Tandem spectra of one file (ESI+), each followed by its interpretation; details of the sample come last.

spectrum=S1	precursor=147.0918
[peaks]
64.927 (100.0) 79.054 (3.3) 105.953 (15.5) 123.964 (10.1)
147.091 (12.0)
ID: Ion formula probably C9H11N2+. The call may need more than this one scan. Some main peaks are unassigned, so the spectrum may be mixed. Retention 15.6 min.

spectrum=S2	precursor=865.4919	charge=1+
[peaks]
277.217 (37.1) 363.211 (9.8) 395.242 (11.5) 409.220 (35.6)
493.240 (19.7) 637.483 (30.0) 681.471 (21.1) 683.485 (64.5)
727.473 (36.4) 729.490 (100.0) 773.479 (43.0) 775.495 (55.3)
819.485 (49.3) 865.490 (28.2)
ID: Losses from the precursor: CH2O2 to 819.485. Formula: undetermined. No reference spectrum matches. Retention 15.8 min.

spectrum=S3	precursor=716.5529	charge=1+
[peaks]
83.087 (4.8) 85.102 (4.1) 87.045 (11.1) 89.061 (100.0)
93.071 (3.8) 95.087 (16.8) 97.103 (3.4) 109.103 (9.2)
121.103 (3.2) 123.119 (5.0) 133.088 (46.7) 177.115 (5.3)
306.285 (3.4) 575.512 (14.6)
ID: Ion formula probably C36H78NO12+. The call may need more than this one scan. Retention 15.4 min.

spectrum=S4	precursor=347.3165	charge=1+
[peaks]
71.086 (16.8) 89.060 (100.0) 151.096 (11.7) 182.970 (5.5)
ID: Ion formula probably C20H43O4+. (p = 0.88). Retention 15.4 min.
Candidates for C20H42O4 [M+H]+, with the chance of each: 2-[2-(2-tetradecoxyethoxy)ethoxy]ethanol, CCCCCCCCCCCCCCOCCOCCOCCO (0.47) | something else (0.53)

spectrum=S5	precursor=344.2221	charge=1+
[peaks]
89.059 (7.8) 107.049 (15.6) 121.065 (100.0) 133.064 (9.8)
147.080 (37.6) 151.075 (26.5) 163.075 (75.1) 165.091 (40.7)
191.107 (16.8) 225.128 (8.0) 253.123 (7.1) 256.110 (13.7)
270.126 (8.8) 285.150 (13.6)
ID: Ion formula probably C21H30NO3+. (p = 0.64). Retention 15.8 min.

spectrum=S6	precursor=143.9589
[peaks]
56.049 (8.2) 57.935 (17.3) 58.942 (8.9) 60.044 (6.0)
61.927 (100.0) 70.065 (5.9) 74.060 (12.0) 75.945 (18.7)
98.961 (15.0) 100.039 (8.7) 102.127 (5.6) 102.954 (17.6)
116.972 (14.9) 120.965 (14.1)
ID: Reads as inorganic or metal-containing ion. (p = 0.80). Retention 14.9 min.

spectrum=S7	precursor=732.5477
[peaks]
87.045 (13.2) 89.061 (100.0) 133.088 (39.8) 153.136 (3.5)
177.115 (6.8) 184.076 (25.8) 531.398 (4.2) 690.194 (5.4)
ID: Composition C36H78NO13+; not identified further. A better scan would help confirm this. Retention 15.2 min.

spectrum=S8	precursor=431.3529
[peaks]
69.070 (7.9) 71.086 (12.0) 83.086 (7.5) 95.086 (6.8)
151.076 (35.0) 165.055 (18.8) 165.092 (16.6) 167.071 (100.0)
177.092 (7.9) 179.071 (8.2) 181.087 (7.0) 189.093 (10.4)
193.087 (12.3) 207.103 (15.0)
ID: Low-mass fragments fit 95.086 C7H11+, 83.086 C6H11+, 71.086 C5H11+, 69.070 C5H9+. Formula: undetermined. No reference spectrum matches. Retention 15.3 min.

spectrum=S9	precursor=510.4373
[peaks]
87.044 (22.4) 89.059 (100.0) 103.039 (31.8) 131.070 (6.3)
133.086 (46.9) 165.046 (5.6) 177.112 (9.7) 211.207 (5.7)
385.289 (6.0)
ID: Tentatively CCCCCCCCCCCCCCCOCCOCCOCCOCCOCCOCCO or a related isomer (C27H56O7, [M+NH4]+). Class: Organooxygen compounds. (p = 0.68). Retention 15.5 min.
Candidates for C27H56O7 [M+NH4]+, with the chance of each: CCCCCCCCCCCCCCCOCCOCCOCCOCCOCCOCCO (0.68) | something else (0.32)

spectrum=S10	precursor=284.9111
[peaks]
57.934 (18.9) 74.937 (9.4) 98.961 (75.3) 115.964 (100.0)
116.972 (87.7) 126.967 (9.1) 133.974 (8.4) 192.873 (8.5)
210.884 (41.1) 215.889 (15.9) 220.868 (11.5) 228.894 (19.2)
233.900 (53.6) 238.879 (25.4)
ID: Reads as inorganic or metal-containing ion. (p = 0.80). Retention 15.5 min.

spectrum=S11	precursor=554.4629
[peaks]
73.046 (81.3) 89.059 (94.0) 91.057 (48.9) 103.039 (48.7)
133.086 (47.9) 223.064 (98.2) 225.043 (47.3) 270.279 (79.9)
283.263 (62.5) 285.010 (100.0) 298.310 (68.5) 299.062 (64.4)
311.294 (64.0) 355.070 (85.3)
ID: Low-mass fragments fit 133.086 C6H13O3+, 103.039 C4H7O3+, 89.059 C4H9O2+. Possible markers: 133.086 (polyethylene glycol unit), 89.059 (polyethylene glycol unit). Formula: undetermined. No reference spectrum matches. Retention 15.3 min.

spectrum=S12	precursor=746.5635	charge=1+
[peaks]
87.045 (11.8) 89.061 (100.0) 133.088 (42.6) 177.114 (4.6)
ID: Ion formula probably C37H80NO13+. The call may need more than this one scan. Retention 15.4 min.

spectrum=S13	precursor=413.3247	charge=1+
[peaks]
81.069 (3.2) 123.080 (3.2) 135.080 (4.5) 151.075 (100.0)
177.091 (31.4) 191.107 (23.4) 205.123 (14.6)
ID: Composition C22H46NaO5+; not identified further. This ion alone may not settle the call. Retention 15.3 min.

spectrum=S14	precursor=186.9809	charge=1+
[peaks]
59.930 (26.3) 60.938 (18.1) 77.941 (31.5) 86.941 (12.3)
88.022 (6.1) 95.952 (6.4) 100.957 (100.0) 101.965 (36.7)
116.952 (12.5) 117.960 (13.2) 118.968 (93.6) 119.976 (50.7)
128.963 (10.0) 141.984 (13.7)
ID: Reads as inorganic or metal-containing ion. (p = 0.80). Retention 15.1 min.

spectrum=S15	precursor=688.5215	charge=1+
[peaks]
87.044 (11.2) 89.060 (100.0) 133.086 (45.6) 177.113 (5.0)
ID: C34H74NO12+; most likely C34H70O12 as [M+NH4]+. No structure assigned. Class: Organooxygen compounds. (p = 0.87). Retention 15.5 min.
Candidates for C34H70O12 [M+NH4]+, with the chance of each: CCCCCCCCCCCCOCCOCCOCCOCCOCCOCCOCCOCCOCCOCCOCCO (0.36) | CCCCCCCCCCC(C)OCCOCCOCCOCCOCCOCCOCCOCCOCCOCCOCCO (in silico) (0.04) | something else (0.60)

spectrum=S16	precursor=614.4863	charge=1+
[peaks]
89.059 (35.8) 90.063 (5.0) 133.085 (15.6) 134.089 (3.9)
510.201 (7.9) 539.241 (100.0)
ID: Ion formula probably C31H68NO10+. A better scan would help confirm this. Some main peaks are unassigned, so the spectrum may be mixed. Retention 15.2 min.

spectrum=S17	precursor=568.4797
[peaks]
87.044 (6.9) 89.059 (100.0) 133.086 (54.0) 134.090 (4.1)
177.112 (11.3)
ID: Tentatively CCCCCCCCCCCCCCCCOCCOCCOCCOCCOCCOCCOCCO or a related isomer (C30H62O8, [M+NH4]+). Class: Organooxygen compounds. (p = 0.51). Retention 15.0 min.
Candidates for C30H62O8 [M+NH4]+, with the chance of each: CCCCCCCCCCCCCCCCOCCOCCOCCOCCOCCOCCOCCO (0.51) | something else (0.49)

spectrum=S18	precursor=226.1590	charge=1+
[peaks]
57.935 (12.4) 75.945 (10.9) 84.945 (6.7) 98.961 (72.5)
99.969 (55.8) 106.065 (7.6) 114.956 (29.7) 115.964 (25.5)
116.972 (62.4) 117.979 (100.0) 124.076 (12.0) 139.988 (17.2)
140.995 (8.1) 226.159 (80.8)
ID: Low-mass fragments fit 106.065 C7H8N+. Formula: undetermined. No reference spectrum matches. Retention 15.7 min.

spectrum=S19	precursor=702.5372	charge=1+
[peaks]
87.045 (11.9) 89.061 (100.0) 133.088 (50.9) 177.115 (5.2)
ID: Ion formula probably C35H76NO12+. Retention 15.5 min.

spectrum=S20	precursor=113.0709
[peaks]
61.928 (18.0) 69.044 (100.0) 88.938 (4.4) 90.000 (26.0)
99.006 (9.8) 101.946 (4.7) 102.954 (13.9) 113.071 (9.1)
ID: Tentatively OCCn1ccnc1 or a related isomer (C5H8N2O, [M+H]+). Class: Azoles. (p = 0.51). Retention 15.5 min.
Candidates for C5H8N2O [M+H]+, with the chance of each: OCCn1ccnc1 (0.35) | something else (0.65)

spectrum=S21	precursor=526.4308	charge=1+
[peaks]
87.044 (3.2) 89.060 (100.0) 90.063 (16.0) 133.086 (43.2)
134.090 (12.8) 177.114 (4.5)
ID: C27H60NO8+; most likely C27H56O8 as [M+NH4]+. No structure assigned. Class: Organooxygen compounds. (p = 0.89). Retention 15.3 min.
Candidates for C27H56O8 [M+NH4]+, with the chance of each: CCCCCCCCCCCCCOCCOCCOCCOCCOCCOCCOCCO (0.12) | CCCCCCCCCCCC(C)OCCOCCOCCOCCOCCOCCOCCO (in silico) (0.06) | something else (0.82)

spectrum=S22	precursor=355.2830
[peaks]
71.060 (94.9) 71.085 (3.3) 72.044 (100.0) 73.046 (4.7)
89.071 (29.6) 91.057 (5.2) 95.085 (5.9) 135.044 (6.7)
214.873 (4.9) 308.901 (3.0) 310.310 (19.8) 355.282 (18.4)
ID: Reads as siloxane background ion. A better scan would help confirm this. (p = 0.93). Retention 15.2 min.

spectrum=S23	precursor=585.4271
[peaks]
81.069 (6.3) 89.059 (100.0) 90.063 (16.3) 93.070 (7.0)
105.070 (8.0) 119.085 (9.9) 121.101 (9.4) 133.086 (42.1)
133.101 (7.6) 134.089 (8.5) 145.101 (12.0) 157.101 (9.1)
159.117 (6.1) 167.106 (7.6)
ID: Low-mass fragments fit 167.106 C10H15O2+, 157.101 C12H13+, 145.101 C11H13+, 133.086 C6H13O3+, 121.101 C9H13+, 119.085 C9H11+, 105.070 C8H9+, 89.059 C4H9O2+. Possible markers: 133.086 (polyethylene glycol unit), 89.059 (polyethylene glycol unit). Formula: undetermined. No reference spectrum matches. Retention 15.9 min.

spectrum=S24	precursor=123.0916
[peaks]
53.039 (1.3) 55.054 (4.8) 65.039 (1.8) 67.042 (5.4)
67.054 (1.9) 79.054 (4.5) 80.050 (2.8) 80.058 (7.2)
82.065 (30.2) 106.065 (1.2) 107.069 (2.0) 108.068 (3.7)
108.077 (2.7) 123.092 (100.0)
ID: Low-mass fragments fit 82.065 C5H8N+, 80.050 C5H6N+, 79.054 C6H7+, 67.054 C5H7+, 65.039 C5H5+, 55.054 C4H7+. Formula candidates: C7H11N2+ 0.82. If right, neutral C7H10N2, [M+H]+. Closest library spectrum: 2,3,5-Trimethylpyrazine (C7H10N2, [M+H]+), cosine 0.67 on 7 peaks; too weak to name it. Retention 15.6 min.

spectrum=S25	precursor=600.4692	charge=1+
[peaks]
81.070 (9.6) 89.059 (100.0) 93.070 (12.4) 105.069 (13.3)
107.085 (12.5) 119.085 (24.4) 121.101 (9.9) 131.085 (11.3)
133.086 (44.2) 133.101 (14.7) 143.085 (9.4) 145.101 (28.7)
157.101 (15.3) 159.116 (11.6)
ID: Likely Polidocanol, CCCCCCCCCCCCOCCOCCOCCOCCOCCOCCOCCOCCOCCO or a close isomer (C30H62O10, [M+NH4]+). A better scan would help confirm this. (p = 0.74). Retention 15.5 min.
Candidates for C30H62O10 [M+NH4]+, with the chance of each: Polidocanol, CCCCCCCCCCCCOCCOCCOCCOCCOCCOCCOCCOCCOCCO (0.74) | something else (0.26)

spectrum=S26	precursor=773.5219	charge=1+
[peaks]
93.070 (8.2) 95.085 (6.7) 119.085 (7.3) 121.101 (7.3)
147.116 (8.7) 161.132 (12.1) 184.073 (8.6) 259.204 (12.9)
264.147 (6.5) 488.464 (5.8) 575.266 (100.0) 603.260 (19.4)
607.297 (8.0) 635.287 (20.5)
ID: Ion formula probably C45H73O10+. Some main peaks are unassigned, so the spectrum may be mixed. Retention 15.9 min.

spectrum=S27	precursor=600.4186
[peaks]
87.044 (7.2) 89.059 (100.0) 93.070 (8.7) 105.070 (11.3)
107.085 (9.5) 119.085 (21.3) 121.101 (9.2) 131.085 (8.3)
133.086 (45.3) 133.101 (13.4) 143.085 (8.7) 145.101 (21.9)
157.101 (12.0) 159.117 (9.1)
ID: Low-mass fragments fit 157.101 C12H13+, 145.101 C11H13+, 133.101 C10H13+, 133.086 C6H13O3+, 119.085 C9H11+, 107.085 C8H11+, 105.070 C8H9+, 89.059 C4H9O2+. Possible markers: 133.086 (polyethylene glycol unit), 89.059 (polyethylene glycol unit). Formula: undetermined. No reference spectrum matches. Retention 15.7 min.

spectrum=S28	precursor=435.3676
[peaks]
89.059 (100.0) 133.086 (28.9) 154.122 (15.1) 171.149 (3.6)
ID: Tentatively CCCCCCCCCCCCCCOCCOCCOCCOCCOCCO or a related isomer (C24H50O6, [M+H]+). Class: Organooxygen compounds. (p = 0.53). Retention 15.2 min.
Candidates for C24H50O6 [M+H]+, with the chance of each: CCCCCCCCCCCCCCOCCOCCOCCOCCOCCO (0.53) | something else (0.47)

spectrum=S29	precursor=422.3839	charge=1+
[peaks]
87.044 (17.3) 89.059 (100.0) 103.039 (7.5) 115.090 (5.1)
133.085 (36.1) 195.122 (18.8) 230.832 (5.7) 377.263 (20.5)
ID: C23H52NO5+; most likely C23H48O5 as [M+NH4]+. No structure assigned. Class: Organooxygen compounds. (p = 0.76). Retention 15.6 min.
Candidates for C23H48O5 [M+NH4]+, with the chance of each: 2-[2-[2-(2-pentadecoxyethoxy)ethoxy]ethoxy]ethanol, CCCCCCCCCCCCCCCOCCOCCOCCOCCO (0.43) | something else (0.57)

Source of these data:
Organism: Piper fimbriulatum
Preparation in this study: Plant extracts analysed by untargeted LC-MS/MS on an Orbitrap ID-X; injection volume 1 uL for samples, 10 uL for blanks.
Method: Orbitrap ID-X, LC-MS/MS
Study: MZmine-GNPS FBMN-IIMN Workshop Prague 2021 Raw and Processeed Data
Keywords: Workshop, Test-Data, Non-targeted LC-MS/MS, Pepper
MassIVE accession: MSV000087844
